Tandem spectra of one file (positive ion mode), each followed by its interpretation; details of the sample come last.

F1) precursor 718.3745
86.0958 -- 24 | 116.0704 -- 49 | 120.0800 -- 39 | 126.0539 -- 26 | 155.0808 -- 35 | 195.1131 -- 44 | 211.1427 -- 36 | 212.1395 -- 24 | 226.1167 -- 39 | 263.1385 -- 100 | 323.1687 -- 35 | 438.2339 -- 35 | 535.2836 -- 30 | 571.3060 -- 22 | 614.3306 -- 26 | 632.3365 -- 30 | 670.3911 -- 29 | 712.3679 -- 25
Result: By mass alone: 116.0704 C5H10NO2+, 86.0958 C5H12N+. Possible markers: 86.0958 (leucine or isoleucine immonium). Formula: undetermined. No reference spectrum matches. Eluted at 246 s.

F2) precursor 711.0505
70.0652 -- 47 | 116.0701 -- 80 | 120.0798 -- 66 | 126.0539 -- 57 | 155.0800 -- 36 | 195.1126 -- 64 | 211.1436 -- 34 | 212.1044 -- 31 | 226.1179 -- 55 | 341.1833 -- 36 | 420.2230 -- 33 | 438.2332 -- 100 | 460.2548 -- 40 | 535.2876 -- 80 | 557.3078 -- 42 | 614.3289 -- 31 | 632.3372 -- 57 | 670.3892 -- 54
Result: By mass alone: 116.0701 C5H10NO2+, 70.0652 C4H8N+. Possible markers: 70.0652 (proline immonium). Formula: undetermined. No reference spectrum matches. Eluted at 247 s.

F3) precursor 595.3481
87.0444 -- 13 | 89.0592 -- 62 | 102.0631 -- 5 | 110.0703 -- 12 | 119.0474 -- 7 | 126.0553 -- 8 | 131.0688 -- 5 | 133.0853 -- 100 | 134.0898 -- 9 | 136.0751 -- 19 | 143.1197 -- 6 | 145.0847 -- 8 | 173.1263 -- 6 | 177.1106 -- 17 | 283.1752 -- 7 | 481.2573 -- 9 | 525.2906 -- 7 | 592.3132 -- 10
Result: By mass alone: 89.0592 C4H9O2+, 87.0444 C4H7O2+. Possible markers: 89.0592 (polyethylene glycol unit). Formula: undetermined. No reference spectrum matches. Eluted at 248 s.

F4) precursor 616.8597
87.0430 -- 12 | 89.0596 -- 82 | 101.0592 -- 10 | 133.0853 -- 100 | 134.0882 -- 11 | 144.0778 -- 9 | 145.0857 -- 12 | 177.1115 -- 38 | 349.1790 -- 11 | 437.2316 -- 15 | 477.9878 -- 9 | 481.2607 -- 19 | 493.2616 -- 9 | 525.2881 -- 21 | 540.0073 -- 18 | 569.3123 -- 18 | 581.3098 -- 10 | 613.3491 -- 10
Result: By mass alone: 89.0596 C4H9O2+, 87.0430 C4H7O2+. Possible markers: 89.0596 (polyethylene glycol unit). Formula: undetermined. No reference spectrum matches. Eluted at 249 s.

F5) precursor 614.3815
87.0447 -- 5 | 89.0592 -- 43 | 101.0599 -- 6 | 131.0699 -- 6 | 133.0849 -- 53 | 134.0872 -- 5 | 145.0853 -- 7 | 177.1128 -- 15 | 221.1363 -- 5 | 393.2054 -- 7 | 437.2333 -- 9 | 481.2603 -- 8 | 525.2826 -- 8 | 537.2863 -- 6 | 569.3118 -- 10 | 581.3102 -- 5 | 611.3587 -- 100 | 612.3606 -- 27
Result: By mass alone: 89.0592 C4H9O2+, 87.0447 C4H7O2+. Possible markers: 89.0592 (polyethylene glycol unit). Formula: undetermined. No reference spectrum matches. Eluted at 249 s.

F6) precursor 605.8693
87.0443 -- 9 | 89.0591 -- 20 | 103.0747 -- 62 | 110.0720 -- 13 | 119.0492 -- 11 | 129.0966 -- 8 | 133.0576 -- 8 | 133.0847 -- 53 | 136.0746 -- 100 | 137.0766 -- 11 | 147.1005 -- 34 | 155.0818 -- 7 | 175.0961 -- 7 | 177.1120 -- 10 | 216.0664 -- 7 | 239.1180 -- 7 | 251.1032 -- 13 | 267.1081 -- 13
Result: By mass alone: 89.0591 C4H9O2+, 87.0443 C4H7O2+. Possible markers: 89.0591 (polyethylene glycol unit). Formula: undetermined. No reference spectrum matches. Eluted at 249 s.

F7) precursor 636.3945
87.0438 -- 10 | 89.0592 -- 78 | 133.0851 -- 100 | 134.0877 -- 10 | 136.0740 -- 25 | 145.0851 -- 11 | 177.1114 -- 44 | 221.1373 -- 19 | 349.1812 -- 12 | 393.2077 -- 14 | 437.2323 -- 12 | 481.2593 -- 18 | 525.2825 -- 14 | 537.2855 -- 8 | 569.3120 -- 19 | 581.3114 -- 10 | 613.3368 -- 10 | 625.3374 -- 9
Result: By mass alone: 89.0592 C4H9O2+, 87.0438 C4H7O2+. Possible markers: 89.0592 (polyethylene glycol unit). Formula: undetermined. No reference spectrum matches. Eluted at 250 s.

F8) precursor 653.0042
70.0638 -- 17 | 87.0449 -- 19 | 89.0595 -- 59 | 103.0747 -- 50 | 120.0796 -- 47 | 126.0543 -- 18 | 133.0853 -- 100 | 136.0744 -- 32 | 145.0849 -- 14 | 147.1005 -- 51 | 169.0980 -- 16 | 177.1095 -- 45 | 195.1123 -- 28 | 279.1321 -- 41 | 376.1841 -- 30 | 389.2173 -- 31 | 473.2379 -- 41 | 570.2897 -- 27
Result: By mass alone: 89.0595 C4H9O2+, 87.0449 C4H7O2+, 70.0638 C4H8N+. Possible markers: 89.0595 (polyethylene glycol unit), 70.0638 (proline immonium). Formula: undetermined. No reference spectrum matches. Eluted at 252 s.

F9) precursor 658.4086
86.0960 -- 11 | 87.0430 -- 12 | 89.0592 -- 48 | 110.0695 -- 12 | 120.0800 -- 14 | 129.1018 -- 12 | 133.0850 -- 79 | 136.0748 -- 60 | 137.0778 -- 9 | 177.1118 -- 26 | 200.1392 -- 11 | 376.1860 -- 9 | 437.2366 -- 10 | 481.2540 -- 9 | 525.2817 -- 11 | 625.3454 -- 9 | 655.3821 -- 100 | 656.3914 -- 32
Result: By mass alone: 89.0592 C4H9O2+, 87.0430 C4H7O2+, 86.0960 C5H12N+. Possible markers: 89.0592 (polyethylene glycol unit). Formula: undetermined. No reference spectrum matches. Eluted at 254 s.

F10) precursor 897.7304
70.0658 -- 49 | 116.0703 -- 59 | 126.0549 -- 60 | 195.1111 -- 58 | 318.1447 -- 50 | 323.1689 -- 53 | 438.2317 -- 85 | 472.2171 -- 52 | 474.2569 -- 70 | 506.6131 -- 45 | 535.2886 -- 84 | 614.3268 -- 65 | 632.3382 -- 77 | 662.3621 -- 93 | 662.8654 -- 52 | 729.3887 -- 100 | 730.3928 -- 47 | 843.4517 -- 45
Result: By mass alone: 116.0703 C5H10NO2+, 70.0658 C4H8N+. Possible markers: 70.0658 (proline immonium). Formula: undetermined. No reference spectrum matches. Eluted at 254 s.

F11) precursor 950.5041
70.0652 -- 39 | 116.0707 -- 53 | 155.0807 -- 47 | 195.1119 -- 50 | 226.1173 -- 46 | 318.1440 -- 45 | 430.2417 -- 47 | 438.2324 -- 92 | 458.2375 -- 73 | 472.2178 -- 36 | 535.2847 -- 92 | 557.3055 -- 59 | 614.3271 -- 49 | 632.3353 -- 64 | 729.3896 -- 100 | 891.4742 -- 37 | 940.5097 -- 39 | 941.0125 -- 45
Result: By mass alone: 116.0707 C5H10NO2+, 70.0652 C4H8N+. Possible markers: 70.0652 (proline immonium). Formula: undetermined. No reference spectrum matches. Eluted at 257 s.

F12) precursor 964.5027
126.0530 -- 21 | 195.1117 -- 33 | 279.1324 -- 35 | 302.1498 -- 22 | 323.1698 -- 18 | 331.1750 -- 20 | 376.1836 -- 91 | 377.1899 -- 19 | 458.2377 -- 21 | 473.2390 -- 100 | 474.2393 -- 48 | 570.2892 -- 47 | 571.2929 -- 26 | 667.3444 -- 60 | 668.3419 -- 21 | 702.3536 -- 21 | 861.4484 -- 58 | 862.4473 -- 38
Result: Formula: undetermined. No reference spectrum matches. Eluted at 259 s.

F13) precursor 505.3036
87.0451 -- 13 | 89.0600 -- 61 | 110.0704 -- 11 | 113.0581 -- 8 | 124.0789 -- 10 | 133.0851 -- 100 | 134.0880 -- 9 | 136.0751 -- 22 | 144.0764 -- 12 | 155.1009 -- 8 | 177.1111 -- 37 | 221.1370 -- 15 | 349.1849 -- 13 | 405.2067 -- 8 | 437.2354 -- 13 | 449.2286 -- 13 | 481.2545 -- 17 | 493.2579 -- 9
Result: By mass alone: 89.0600 C4H9O2+, 87.0451 C4H7O2+. Possible markers: 89.0600 (polyethylene glycol unit). Formula: undetermined. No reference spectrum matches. Eluted at 260 s.

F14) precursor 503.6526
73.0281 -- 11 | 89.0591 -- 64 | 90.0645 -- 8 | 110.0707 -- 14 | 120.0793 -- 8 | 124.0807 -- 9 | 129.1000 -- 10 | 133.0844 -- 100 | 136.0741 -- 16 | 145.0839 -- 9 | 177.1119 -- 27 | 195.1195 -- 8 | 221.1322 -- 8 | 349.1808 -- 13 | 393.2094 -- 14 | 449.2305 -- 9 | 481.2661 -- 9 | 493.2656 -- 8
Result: By mass alone: 89.0591 C4H9O2+, 73.0281 C3H5O2+. Possible markers: 89.0591 (polyethylene glycol unit). Formula: undetermined. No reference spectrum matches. Eluted at 260 s.

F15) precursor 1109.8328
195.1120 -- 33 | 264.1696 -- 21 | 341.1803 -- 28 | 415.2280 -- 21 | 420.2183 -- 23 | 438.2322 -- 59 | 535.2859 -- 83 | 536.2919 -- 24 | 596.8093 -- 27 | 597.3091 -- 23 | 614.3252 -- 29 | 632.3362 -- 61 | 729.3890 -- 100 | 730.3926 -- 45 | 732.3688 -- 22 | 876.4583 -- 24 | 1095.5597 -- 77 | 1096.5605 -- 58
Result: Formula: undetermined. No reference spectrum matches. Eluted at 266 s.

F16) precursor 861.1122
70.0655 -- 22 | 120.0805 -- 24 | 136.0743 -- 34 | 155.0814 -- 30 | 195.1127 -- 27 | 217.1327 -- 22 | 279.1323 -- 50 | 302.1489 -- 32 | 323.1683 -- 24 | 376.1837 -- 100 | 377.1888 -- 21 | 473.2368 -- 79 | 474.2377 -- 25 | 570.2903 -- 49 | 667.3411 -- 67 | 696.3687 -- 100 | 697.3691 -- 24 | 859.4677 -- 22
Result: By mass alone: 120.0805 C8H10N+, 70.0655 C4H8N+. Possible markers: 120.0805 (phenylalanine immonium), 70.0655 (proline immonium). Formula: undetermined. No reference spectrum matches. Eluted at 268 s.

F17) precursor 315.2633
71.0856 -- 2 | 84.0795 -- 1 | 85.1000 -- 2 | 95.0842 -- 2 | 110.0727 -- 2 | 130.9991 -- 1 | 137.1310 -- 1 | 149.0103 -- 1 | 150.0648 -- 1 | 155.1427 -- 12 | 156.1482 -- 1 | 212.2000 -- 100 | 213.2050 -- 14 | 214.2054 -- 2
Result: Tentatively 2-[3-(decanoylamino)propyl-dimethylazaniumyl]acetate, CCCCCCCCCC(=O)NCCC[N+](C)(C)CC(=O)[O-] (C17H34N2O3, [M+H]+). Confidence 0.53. Eluted at 280 s.
Fragment ions: 155.1427: C10H19O+; 212.2000: C13H26NO+
Ranked candidates for C17H34N2O3 [M+H]+: 2-[3-(decanoylamino)propyl-dimethylazaniumyl]acetate, CCCCCCCCCC(=O)NCCC[N+](C)(C)CC(=O)[O-] 0.53; other 0.47

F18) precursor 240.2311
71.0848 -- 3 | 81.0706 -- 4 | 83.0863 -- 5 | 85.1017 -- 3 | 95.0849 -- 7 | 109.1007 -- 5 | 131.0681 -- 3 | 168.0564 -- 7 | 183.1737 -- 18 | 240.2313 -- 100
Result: Best ion formula, uncertain: C15H30NO+. Confidence 0.60. Eluted at 320 s.
Fragment ions: 71.0848: C5H11+; 81.0706: C6H9+; 83.0863: C6H11+; 85.1017: C6H13+; 95.0849: C7H11+; 109.1007: C8H13+; 183.1737: C12H23O+; 240.2313: C15H30NO+ (precursor)

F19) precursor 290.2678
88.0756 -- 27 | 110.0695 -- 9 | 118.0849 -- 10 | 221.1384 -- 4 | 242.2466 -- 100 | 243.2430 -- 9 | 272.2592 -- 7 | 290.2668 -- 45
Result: Ion C16H36NO3+, likely [M+H]+ of C16H35NO3; structure open. Likely class: Organonitrogen compounds. Confidence 0.79. Eluted at 322 s.
Fragment ions: 88.0756: C4H10NO+; 118.0849: C5H12NO2+; 242.2466: C15H32NO+; 272.2592: C16H34NO2+; 290.2668: C16H36NO3+ (precursor)
Ranked candidates for C16H35NO3 [M+H]+: N,N-bis(2-hydroxyethyl)dodecan-1-amine oxide, CCCCCCCCCCCC[N+]([O-])(CCO)CCO 0.46; other 0.54

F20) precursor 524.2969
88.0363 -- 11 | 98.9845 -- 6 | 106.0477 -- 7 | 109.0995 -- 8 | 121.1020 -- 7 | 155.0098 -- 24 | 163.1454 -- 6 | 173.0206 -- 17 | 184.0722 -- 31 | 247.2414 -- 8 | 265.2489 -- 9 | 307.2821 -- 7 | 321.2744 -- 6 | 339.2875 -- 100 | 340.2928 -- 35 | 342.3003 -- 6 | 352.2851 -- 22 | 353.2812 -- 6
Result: A weak lead: LPS 18:1, C24H46NO9P, [M+H]+. Confidence 0.65. Eluted at 398 s.
Fragment ions: 98.9845: H4O4P+; 121.1020: C9H13+; 155.0098: C3H8O5P+; 173.0206: C3H10O6P+; 184.0722: C5H15NO4P+; 247.2414: C18H31+; 339.2875: C21H39O3+; 342.3003: C20H40NO3+; 352.2851: C21H38NO3+; 353.2812: C18H42O4P+

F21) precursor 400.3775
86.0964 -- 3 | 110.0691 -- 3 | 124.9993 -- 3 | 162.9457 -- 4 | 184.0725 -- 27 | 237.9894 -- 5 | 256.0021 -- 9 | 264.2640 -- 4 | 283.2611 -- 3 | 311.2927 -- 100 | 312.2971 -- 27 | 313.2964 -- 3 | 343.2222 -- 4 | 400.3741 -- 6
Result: The ion is C24H50NO3+. This scan alone may not settle the call. Confidence 0.97. Eluted at 444 s.
Fragment ions: 311.2927: C20H39O2+; 400.3741: C24H50NO3+ (precursor)
Ranked candidates for C24H50NO3 [M]+: 2-hydroxyethyl-dimethyl-(2-octadecanoyloxyethyl)azanium, CCCCCCCCCCCCCCCCCC(=O)OCC[N+](C)(C)CCO 0.42; other 0.58

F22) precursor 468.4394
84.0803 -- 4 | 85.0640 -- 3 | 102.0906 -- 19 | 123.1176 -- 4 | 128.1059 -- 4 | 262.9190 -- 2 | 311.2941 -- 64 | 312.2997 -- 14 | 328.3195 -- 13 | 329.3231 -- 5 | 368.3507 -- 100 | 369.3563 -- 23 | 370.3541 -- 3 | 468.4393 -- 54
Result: [M+H]+ of C29H57NO3; a weak lead is CCCCCCCCCCCCCCCCCC(=O)OCCN1C(C)(C)CC(O)CC1(C)C or something close to it. Likely class: Fatty Acyls. Confidence 0.63. Eluted at 457 s.
Fragment ions: 102.0906: C5H12NO+; 123.1176: C9H15+; 311.2941: C20H39O2+; 328.3195: C20H42NO2+; 368.3507: C23H46NO2+; 468.4393: C29H58NO3+ (precursor)
Ranked candidates for C29H57NO3 [M+H]+: CCCCCCCCCCCCCCCCCC(=O)OCCN1C(C)(C)CC(O)CC1(C)C 0.63; other 0.37

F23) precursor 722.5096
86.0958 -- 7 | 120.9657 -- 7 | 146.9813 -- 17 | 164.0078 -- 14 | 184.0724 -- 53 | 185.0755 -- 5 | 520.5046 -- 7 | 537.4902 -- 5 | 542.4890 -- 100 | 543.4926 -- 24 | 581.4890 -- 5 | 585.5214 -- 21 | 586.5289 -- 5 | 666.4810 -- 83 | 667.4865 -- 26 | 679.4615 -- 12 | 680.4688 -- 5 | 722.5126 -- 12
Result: Best ion formula, uncertain: C41H73NO7P+. The call may need more than this one scan. Eluted at 457 s.

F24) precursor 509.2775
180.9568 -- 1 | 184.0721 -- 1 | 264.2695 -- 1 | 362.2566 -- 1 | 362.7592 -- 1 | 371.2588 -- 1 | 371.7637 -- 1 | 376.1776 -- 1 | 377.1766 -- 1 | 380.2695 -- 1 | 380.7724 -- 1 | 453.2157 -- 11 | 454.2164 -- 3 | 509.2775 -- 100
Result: Tentatively CC(C)(C)c1cc2c(c(C(C)(C)C)c1)OP(=O)(O)Oc1c(cc(C(C)(C)C)cc1C(C)(C)C)C2 (C29H43O4P, [M+Na]+). This ion alone may not settle the call. Confidence 0.53. Eluted at 460 s.
Fragment ions: 453.2157: C25H35NaO4P+; 509.2775: C29H43NaO4P+ (precursor)

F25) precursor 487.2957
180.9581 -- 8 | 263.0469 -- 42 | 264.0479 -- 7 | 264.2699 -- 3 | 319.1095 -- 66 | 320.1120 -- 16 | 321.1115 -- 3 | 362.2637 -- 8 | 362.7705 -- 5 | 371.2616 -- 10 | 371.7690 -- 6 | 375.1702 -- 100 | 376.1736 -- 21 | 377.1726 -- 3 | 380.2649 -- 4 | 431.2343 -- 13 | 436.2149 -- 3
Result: Tentatively CC(C)(C)c1cc2c(c(C(C)(C)C)c1)OP(=O)(O)Oc1c(cc(C(C)(C)C)cc1C(C)(C)C)C2 (C29H43O4P, [M+H]+). Confidence 0.57. Eluted at 461 s.
Fragment ions: 319.1095: C17H20O4P+; 375.1702: C21H28O4P+; 431.2343: C25H36O4P+
Ranked candidates for C29H43O4P [M+H]+: CC(C)(C)c1cc2c(c(C(C)(C)C)c1)OP(=O)(O)Oc1c(cc(C(C)(C)C)cc1C(C)(C)C)C2 0.57; other 0.43

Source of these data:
Source: Homo sapiens
Acquired on: maXis
Preparation in this study: Saliva extracted with standard methanol extraction; C18 reversed-phase UHPLC, Bruker maXis Impact, positive mode LC-MS/MS, 12 min gradient.
Time: time point 5
Material: saliva
Extract: methanol
Dataset: SEED - Saliva Metabolomics
